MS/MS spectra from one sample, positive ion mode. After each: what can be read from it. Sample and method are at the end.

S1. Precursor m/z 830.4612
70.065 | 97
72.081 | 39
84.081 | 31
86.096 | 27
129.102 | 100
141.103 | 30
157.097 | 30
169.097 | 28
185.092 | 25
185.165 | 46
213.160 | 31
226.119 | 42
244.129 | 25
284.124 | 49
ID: Fragments with one fitting formula: 169.097 C8H13N2O2+, 157.097 C7H13N2O2+, 141.103 C7H13N2O+, 129.102 C6H13N2O+, 86.096 C5H12N+, 84.081 C5H10N+, 72.081 C4H10N+, 70.065 C4H8N+. No confident formula. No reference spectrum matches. It comes off at 1.4 min.

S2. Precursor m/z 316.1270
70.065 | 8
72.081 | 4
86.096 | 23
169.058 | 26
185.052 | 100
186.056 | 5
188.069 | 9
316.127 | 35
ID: The ion is C14H19N3NaO4+. Another ion of the same compound would help confirm this. It comes off at 1.5 min.

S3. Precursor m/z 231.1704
56.050 | 9 <C3H6N+>
72.081 | 16 <C4H10N+>
84.081 | 8 <C5H10N+>
86.097 | 31 <C5H12N+>
100.076 | 37 <C5H10NO+>
112.076 | 6 <C6H10NO+>
118.086 | 8 <C5H12NO2+>
132.102 | 17 <C6H14NO2+ loss of C5H9NO>
168.139 | 25 <C10H18NO+ loss of CH5NO2>
214.144 | 100 <C11H20NO3+ loss of NH3>
215.147 | 13
231.170 | 24 <C11H23N2O3+ (precursor)>
ID: Tentatively 2-(5-aminopentanoylamino)-4-methylpentanoic acid, CC(C)CC(NC(=O)CCCCN)C(=O)O or a related isomer (C11H22N2O3, [M+H]+). Likely class: Carboxylic acids and derivatives. Estimated probability 0.54. It comes off at 1.5 min.
Candidates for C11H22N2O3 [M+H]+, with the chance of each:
- 2-(5-aminopentanoylamino)-4-methylpentanoic acid, CC(C)CC(NC(=O)CCCCN)C(=O)O: 0.54
- none of these: 0.46

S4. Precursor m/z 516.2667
70.065 | 92 <C4H8N+>
72.081 | 19 <C4H10N+>
86.097 | 12 <C5H12N+>
91.891 | 25
102.055 | 10 <C4H8NO2+>
130.065 | 7 <C9H8N+>
186.124 | 15 <C8H16N3O2+>
199.108 | 8 <C9H15N2O3+>
201.123 | 35 <C9H17N2O3+>
217.118 | 100 <C9H17N2O4+>
218.122 | 9
229.118 | 13 <C10H17N2O4+>
288.155 | 8 <C12H22N3O5+>
506.465 | 7
ID: Tentatively CC(C)CC(N)C(=O)NC(CC(=O)O)C(=O)NC(C)C(=O)N1CCCC1C(=O)NC(C(=O)O)C(C)O or a related isomer (C22H37N5O9, [M+H]+). Likely class: Polypeptides. Estimated probability 0.51. It comes off at 1.5 min.

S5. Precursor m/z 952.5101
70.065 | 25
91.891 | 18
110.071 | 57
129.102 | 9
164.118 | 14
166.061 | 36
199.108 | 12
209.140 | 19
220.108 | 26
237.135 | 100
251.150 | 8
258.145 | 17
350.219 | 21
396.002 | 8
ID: Fragments with one fitting formula: 164.118 C9H14N3+, 129.102 C6H13N2O+, 110.071 C5H8N3+, 70.065 C4H8N+. No confident formula. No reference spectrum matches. It comes off at 1.5 min.

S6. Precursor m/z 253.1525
70.066 | 4 <C4H8N+>
72.081 | 7 <C4H10N+>
81.045 | 4 <C4H5N2+>
84.081 | 5 <C5H10N+>
87.044 | 4 <C4H7O2+>
120.081 | 12 <C8H10N+>
122.058 | 16 <C5H9NNaO+>
123.056 | 58 <C6H7N2O+>
146.097 | 5 <C10H12N+>
192.102 | 4
196.061 | 4
206.118 | 8
238.108 | 6
253.153 | 100 <C11H22N2NaO3+ (precursor)>
ID: Likely formula C11H22N2O3 ([M+Na]+, ion C11H22N2NaO3+). Likely class: Carboxylic acids and derivatives. Another ion of the same compound would help confirm this. Estimated probability 0.88. It comes off at 1.5 min.

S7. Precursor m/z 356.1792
70.065 | 18 <C4H8N+>
72.081 | 4 <C4H10N+>
84.081 | 7 <C5H10N+>
86.096 | 16 <C5H12N+>
90.977 | 5
112.037 | 6 <C3H7NNaO2+>
126.035 | 11
132.102 | 5 <C6H14NO2+>
262.885 | 5
285.125 | 17
312.154 | 5 <C12H23N3NaO5+ loss of C2H4O>
326.168 | 16
338.169 | 4 <C14H25N3NaO5+ loss of H2O>
356.180 | 100 <C14H27N3NaO6+ (precursor)>
ID: Tentative composition C14H27N3NaO6+. This scan alone may not settle the call. Estimated probability 0.76. It comes off at 1.6 min.

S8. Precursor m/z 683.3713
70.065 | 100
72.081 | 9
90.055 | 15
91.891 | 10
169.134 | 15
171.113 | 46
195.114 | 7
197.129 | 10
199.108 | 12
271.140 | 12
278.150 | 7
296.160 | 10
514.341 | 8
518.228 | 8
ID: Fragments with one fitting formula: 171.113 C8H15N2O2+, 169.134 C9H17N2O+, 90.055 C3H8NO2+, 72.081 C4H10N+, 70.065 C4H8N+. Ranked ion formulas (unconfirmed): C29H55N4O14+ (80% of fragment height). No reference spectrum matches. It comes off at 1.6 min.

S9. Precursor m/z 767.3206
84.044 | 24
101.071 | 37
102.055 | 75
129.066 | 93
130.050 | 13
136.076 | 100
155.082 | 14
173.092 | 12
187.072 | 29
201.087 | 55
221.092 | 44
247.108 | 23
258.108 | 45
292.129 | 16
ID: Fragments with one fitting formula: 173.092 C7H13N2O3+, 155.082 C7H11N2O2+, 136.076 C8H10NO+, 130.050 C5H8NO3+, 129.066 C5H9N2O2+, 102.055 C4H8NO2+, 101.071 C4H9N2O+, 84.044 C4H6NO+. No confident formula. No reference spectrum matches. It comes off at 1.6 min.

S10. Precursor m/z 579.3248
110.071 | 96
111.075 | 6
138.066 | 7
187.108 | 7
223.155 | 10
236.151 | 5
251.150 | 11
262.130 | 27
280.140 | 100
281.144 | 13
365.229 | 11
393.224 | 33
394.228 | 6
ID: Fragments with one fitting formula: 138.066 C6H8N3O+, 110.071 C5H8N3+. No confident formula. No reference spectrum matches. It comes off at 1.6 min.

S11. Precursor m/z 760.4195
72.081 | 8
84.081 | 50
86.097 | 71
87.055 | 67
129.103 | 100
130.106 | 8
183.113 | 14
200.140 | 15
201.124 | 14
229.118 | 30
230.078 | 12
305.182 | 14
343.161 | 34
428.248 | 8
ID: Fragments with one fitting formula: 129.103 C6H13N2O+, 87.055 C3H7N2O+, 86.097 C5H12N+, 84.081 C5H10N+, 72.081 C4H10N+. No confident formula. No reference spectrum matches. It comes off at 1.7 min.

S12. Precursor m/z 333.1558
99.055 | 88 <C4H7N2O+>
130.065 | 8 <C9H8N+>
132.081 | 48 <C9H10N+>
144.081 | 8 <C10H10N+>
158.084 | 7
159.092 | 26 <C10H11N2+>
170.060 | 8 <C11H8NO+>
187.087 | 100 <C11H11N2O+>
188.090 | 12
230.129 | 53 <C13H16N3O+>
231.132 | 8
245.092 | 27 <C13H13N2O3+ loss of C3H8N2O>
258.124 | 46 <C14H16N3O2+ loss of C2H5NO2>
262.119 | 10 <C13H16N3O3+ loss of C3H5NO>
ID: [M+H]+ of C16H20N4O4; probably CC(N)C(=O)NC(Cc1c[nH]c2ccccc12)C(=O)NCC(=O)O or a near isomer. Likely class: Polypeptides. Estimated probability 0.75. It comes off at 1.7 min.
Candidates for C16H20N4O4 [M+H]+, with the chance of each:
- CC(N)C(=O)NC(Cc1c[nH]c2ccccc12)C(=O)NCC(=O)O: 0.75
- none of these: 0.25

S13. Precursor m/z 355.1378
70.065 | 4 <C4H8N+>
98.021 | 5 <C2H5NNaO2+>
187.108 | 5 <C8H15N2O3+>
237.064 | 45 <C12H10N2NaO2+>
238.067 | 7
280.106 | 8 <C14H15N3NaO2+ loss of C2H5NO2>
284.101 | 2 <C13H15N3NaO3+ loss of C3H5NO>
298.117 | 5 <C14H17N3NaO3+ loss of C2H3NO>
337.128 | 5 <C16H18N4NaO3+ loss of H2O>
355.138 | 100 <C16H20N4NaO4+ (precursor)>
ID: [M+Na]+ of C16H20N4O4; probably CC(N)C(=O)NC(Cc1c[nH]c2ccccc12)C(=O)NCC(=O)O or a near isomer. Likely class: Polypeptides. Another ion of the same compound would help confirm this. Estimated probability 0.70. It comes off at 1.7 min.

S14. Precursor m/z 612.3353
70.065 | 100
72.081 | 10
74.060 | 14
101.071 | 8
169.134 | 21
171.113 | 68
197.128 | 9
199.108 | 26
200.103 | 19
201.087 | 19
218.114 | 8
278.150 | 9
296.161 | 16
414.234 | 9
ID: Fragments with one fitting formula: 171.113 C8H15N2O2+, 169.134 C9H17N2O+, 101.071 C4H9N2O+, 74.060 C3H8NO+, 72.081 C4H10N+, 70.065 C4H8N+. No confident formula. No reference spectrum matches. It comes off at 1.7 min.

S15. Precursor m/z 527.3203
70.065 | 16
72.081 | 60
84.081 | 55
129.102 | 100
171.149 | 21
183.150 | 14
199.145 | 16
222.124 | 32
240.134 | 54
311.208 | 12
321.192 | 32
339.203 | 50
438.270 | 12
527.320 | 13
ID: Fragments with one fitting formula: 171.149 C9H19N2O+, 129.102 C6H13N2O+, 84.081 C5H10N+, 72.081 C4H10N+, 70.065 C4H8N+. Ranked ion formulas (unconfirmed): C24H43N6O7+ (93% of fragment height). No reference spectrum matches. It comes off at 1.8 min.

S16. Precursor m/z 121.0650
56.965 | 4
61.040 | 4
62.929 | 10
70.013 | 9
79.018 | 23 <C5H3O+ loss of C3H6>
84.960 | 5
88.023 | 6
91.054 | 22 <C7H7+ loss of CH2O>
93.070 | 35 <C7H9+ loss of CO>
95.049 | 9 <C6H7O+ loss of C2H2>
103.054 | 27 <C8H7+ loss of H2O>
103.956 | 5
105.070 | 67
121.065 | 100 <C8H9O+ (precursor)>
ID: The ion is C8H9O+. Estimated probability 0.99. It comes off at 1.8 min.

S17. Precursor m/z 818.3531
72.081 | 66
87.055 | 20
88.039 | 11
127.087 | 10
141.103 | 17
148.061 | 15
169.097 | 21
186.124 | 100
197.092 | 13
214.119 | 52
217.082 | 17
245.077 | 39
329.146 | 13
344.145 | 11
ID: Fragments with one fitting formula: 169.097 C8H13N2O2+, 148.061 C5H10NO4+, 141.103 C7H13N2O+, 127.087 C6H11N2O+, 88.039 C3H6NO2+, 87.055 C3H7N2O+, 72.081 C4H10N+. No confident formula. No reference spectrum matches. It comes off at 1.8 min.

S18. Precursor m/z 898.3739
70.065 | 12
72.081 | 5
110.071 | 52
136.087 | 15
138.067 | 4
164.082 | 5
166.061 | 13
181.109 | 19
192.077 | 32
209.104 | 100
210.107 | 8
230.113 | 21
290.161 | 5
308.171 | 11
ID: Fragments with one fitting formula: 136.087 C7H10N3+, 110.071 C5H8N3+, 70.065 C4H8N+. No confident formula. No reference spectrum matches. It comes off at 1.9 min.

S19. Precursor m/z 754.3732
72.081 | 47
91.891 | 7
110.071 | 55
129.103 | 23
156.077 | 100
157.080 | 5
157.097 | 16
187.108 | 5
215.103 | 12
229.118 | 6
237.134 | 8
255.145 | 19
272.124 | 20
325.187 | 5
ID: Fragments with one fitting formula: 157.097 C7H13N2O2+, 156.077 C6H10N3O2+, 129.103 C6H13N2O+, 110.071 C5H8N3+, 72.081 C4H10N+. No confident formula. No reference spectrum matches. It comes off at 1.9 min.

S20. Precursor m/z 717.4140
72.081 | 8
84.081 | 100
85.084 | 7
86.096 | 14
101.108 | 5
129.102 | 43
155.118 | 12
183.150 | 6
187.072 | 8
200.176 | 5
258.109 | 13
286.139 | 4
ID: Fragments with one fitting formula: 155.118 C8H15N2O+, 129.102 C6H13N2O+, 101.108 C5H13N2+, 86.096 C5H12N+, 84.081 C5H10N+, 72.081 C4H10N+. No confident formula. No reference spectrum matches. It comes off at 1.9 min.

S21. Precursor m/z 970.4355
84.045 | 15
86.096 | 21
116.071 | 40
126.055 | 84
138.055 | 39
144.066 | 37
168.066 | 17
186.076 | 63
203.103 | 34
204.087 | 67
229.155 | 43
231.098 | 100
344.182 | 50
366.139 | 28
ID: Fragments with one fitting formula: 168.066 C8H10NO3+, 144.066 C6H10NO3+, 138.055 C7H8NO2+, 126.055 C6H8NO2+, 116.071 C5H10NO2+, 86.096 C5H12N+, 84.045 C4H6NO+. No confident formula. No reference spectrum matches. It comes off at 2.0 min.

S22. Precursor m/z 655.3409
70.065 | 9 <C4H8N+>
84.081 | 5 <C5H10N+>
86.097 | 43 <C5H12N+>
110.071 | 57 <C5H8N3+>
111.075 | 5
156.077 | 100 <C6H10N3O2+>
157.134 | 33 <C8H17N2O+>
185.129 | 14 <C9H17N2O2+>
203.066 | 5 <C7H11N2O5+>
251.150 | 6
269.161 | 12
ID: Likely formula C28H46N8O10 ([M+H]+, ion C28H47N8O10+). Estimated probability 0.72. It comes off at 2.0 min.

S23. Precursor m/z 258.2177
72.081 | 100 <C4H10N+>
84.960 | 25
86.097 | 38 <C5H12N+>
90.055 | 54 <C3H8NO2+>
120.081 | 7 <C8H10N+>
128.107 | 9 <C7H14NO+>
129.102 | 13 <C6H13N2O+>
145.134 | 99 <C7H17N2O+>
146.137 | 7
171.149 | 26 <C9H19N2O+ loss of C4H9NO>
199.144 | 10 <C10H19N2O2+ loss of C3H9N>
217.039 | 9
228.134 | 9
258.218 | 44 <C13H28N3O2+ (precursor)>
ID: Tentative composition C13H28N3O2+. Likely class: Carboxylic acids and derivatives. Estimated probability 0.53. It comes off at 2.0 min.

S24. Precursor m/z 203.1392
86.097 | 100 <C5H12N+>
87.100 | 6
109.065 | 14 <C7H9O+ loss of C2H10N2O2>
126.055 | 7 <C6H8NO2+ loss of C3H11NO>
138.055 | 7
139.076 | 7 <C8H11O2+ loss of CH8N2O>
143.118 | 61 <C7H15N2O+ loss of C2H4O2>
144.121 | 5
144.138 | 7 <C8H18NO+ loss of CHNO2>
146.060 | 6
146.118 | 58 <C7H16NO2+ loss of C2H3NO>
147.121 | 5
169.086 | 11
188.071 | 9
ID: Tentatively methyl (2S)-2-[(2-aminoacetyl)amino]-4-methylpentanoate, COC(=O)C(CC(C)C)NC(=O)CN or a related isomer (C9H18N2O3, [M+H]+). Likely class: Carboxylic acids and derivatives. Estimated probability 0.61. It comes off at 2.0 min.
Candidates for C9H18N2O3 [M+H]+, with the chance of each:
- methyl (2S)-2-[(2-aminoacetyl)amino]-4-methylpentanoate, COC(=O)C(CC(C)C)NC(=O)CN: 0.61
- methyl (2S,3S)-2-[(2-aminoacetyl)amino]-3-methylpentanoate, CCC(C)C(NC(=O)CN)C(=O)OC: 0.03
- none of these: 0.36

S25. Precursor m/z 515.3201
70.065 | 6 <C4H8N+>
72.081 | 100 <C4H10N+>
129.102 | 14 <C6H13N2O+>
157.097 | 7 <C7H13N2O2+>
171.149 | 36 <C9H19N2O+>
183.113 | 8 <C9H15N2O2+>
189.124 | 7 <C8H17N2O3+>
199.145 | 25 <C10H19N2O2+>
228.134 | 23 <C10H18N3O3+>
270.181 | 5 <C13H24N3O3+>
299.208 | 8 <C14H27N4O3+>
312.192 | 6 <C15H26N3O4+>
317.182 | 6 <C13H25N4O5+>
327.203 | 20 <C15H27N4O4+>
ID: Likely formula C23H42N6O7 ([M+H]+, ion C23H43N6O7+). Likely class: Carboxylic acids and derivatives. Estimated probability 0.81. It comes off at 2.1 min.
Candidates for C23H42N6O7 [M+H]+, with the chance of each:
- CC(NC(=O)C(NC(=O)C(C)NC(=O)CNC(=O)C(NC(=O)C(N)C(C)C)C(C)C)C(C)C)C(=O)O (in silico): 0.13
- none of these: 0.87

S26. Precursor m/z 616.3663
72.081 | 9 <C4H10N+>
84.081 | 100 <C5H10N+>
85.084 | 5
101.107 | 8 <C5H13N2+>
129.102 | 76 <C6H13N2O+>
132.102 | 5 <C6H14NO2+>
155.118 | 14 <C8H15N2O+>
159.077 | 4 <C6H11N2O3+>
183.150 | 10 <C10H19N2O+>
187.072 | 9 <C7H11N2O4+>
203.139 | 7 <C9H19N2O3+>
210.160 | 6 <C11H20N3O+>
258.108 | 5 <C10H16N3O5+>
286.140 | 4 <C12H20N3O5+>
ID: Tentative composition C27H50N7O9+. Estimated probability 0.59. It comes off at 2.1 min.

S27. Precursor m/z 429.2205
70.065 | 58 <C4H8N+>
72.081 | 15 <C4H10N+>
86.097 | 15 <C5H12N+>
143.032 | 11 <C4H8NaO4+>
154.084 | 13 <C6H13NNaO2+>
187.108 | 11 <C8H15N2O3+>
196.095 | 19 <C8H15NNaO3+>
215.139 | 68 <C10H19N2O3+>
267.168 | 26 <C12H24N2NaO3+>
270.131 | 13 <C11H21NNaO5+>
309.178 | 20 <C14H26N2NaO4+>
316.137 | 23 <C12H23NNaO7+>
393.199 | 9
429.221 | 100 <C18H34N2NaO8+ (precursor)>
ID: Likely formula C18H34N2O8 ([M+Na]+, ion C18H34N2NaO8+). Likely class: Carboxylic acids and derivatives. This scan alone may not settle the call. Estimated probability 0.91. It comes off at 2.1 min.

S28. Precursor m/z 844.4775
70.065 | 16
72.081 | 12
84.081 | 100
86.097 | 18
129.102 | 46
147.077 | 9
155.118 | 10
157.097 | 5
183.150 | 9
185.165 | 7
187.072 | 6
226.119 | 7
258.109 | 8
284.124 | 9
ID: Fragments with one fitting formula: 157.097 C7H13N2O2+, 155.118 C8H15N2O+, 147.077 C5H11N2O3+, 129.102 C6H13N2O+, 86.097 C5H12N+, 84.081 C5H10N+, 72.081 C4H10N+, 70.065 C4H8N+. No confident formula. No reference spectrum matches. It comes off at 2.1 min.

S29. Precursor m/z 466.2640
70.065 | 100 <C4H8N+>
72.081 | 11 <C4H10N+>
74.060 | 11 <C3H8NO+>
84.081 | 14 <C5H10N+>
86.096 | 21 <C5H12N+>
110.071 | 18 <C5H8N3+>
120.081 | 32 <C8H10N+>
136.076 | 12 <C8H10NO+>
171.113 | 12 <C8H15N2O2+>
203.103 | 11 <C8H15N2O4+>
217.133 | 15 <C13H17N2O+>
245.129 | 11 <C14H17N2O2+>
367.195 | 46 <C15H28N4NaO5+ loss of C5H9NO>
466.264 | 45 <C20H37N5NaO6+ (precursor)>
ID: Likely formula C20H37N5O6 ([M+Na]+, ion C20H37N5NaO6+). Estimated probability 0.73. It comes off at 2.2 min.

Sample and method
Species: Homo sapiens
MS platform: Q Exactive
Preparation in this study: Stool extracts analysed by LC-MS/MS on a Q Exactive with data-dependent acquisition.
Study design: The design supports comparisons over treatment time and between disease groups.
Time: week 2
Clinical group: Crohn's disease
Material: feces
Study: Untargeted Metabolomics Samples UCSD
Tags: untargeted metabolomics, LCMS
MassIVE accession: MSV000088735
